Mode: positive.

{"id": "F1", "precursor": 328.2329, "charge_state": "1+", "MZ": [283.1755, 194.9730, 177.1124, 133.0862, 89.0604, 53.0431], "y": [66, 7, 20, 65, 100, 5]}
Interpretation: Neutral losses: C2H7N to 283.1755. [M+NH4]+ of C14H30O7; best candidate, uncertain: CCOCCOCCOCCOCCOCCOCCO. Class: Organooxygen compounds. Confidence 0.63. Retention 1.5 min.
Chance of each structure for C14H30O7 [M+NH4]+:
- CCOCCOCCOCCOCCOCCOCCO (0.63)
- other (0.37)

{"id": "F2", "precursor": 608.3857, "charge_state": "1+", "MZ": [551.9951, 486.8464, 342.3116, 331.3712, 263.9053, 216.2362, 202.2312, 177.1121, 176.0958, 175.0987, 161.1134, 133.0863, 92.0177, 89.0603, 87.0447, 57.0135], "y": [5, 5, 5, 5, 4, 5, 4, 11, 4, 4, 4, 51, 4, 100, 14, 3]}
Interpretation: [M+NH4]+ of C26H54O14; best candidate, uncertain: HO-PEG13-OH, OCCOCCOCCOCCOCCOCCOCCOCCOCCOCCOCCOCCOCCO. This spectrum alone may not be enough to confirm it. Confidence 0.52. Retention 3.1 min.
Chance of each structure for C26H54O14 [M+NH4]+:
- HO-PEG13-OH, OCCOCCOCCOCCOCCOCCOCCOCCOCCOCCOCCOCCOCCO (0.52)
- other (0.48)

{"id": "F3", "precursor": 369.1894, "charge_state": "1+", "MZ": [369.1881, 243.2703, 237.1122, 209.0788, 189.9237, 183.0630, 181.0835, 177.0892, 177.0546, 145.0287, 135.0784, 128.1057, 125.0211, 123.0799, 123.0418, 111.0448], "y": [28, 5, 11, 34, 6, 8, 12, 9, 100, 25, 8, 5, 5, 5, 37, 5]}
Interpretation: Fragments with one fitting formula: 111.0448 C6H7O2+. Tentative formulas, best first: C17H30NaO7+, score 0.08. Retention 4.3 min.

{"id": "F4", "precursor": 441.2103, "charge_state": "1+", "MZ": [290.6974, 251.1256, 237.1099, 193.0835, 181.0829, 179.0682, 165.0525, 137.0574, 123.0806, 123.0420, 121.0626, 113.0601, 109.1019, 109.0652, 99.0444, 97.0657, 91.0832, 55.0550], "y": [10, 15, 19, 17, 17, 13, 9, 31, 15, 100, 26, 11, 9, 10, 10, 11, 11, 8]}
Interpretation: Peaks explained: 251.1256 C12H20NaO4+, 237.1099 C11H18NaO4+, 193.0835 C9H14NaO3+, 137.0574 C6H10NaO2+, 123.0420 C5H8NaO2+, 121.0626 C6H10NaO+. Best ion formula, uncertain: C20H34NaO9+. Confidence 0.65. Retention 6.8 min.

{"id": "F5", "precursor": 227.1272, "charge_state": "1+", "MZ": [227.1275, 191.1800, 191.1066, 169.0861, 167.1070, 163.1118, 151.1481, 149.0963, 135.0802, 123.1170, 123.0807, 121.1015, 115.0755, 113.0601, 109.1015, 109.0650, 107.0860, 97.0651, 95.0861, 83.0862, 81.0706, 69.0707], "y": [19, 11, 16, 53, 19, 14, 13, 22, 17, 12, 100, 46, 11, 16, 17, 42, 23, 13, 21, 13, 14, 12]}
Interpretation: Neutral losses: 2 H2O to 191.1066, C2H4O2 to 167.1070, CH2O2 + H2O to 163.1118, C5H8O4 to 95.0861. Peaks explained: 169.0861 C9H13O3+, 149.0963 C10H13O+, 121.1015 C9H13+, 109.0650 C7H9O+, 107.0860 C8H11+, 95.0861 C7H11+. C12H19O4+; most likely C12H18O4 as [M+H]+. No structure assigned. Confidence 0.74. Retention 7.4 min.

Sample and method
Organism: Homo sapiens
MS platform: Q Exactive
Preparation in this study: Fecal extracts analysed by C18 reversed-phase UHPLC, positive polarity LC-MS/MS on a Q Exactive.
Material: feces
Time: day 10
Method: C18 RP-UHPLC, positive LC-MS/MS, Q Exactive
Study: SEED - Hyperbaric Follow-Up Nov 2020
Repository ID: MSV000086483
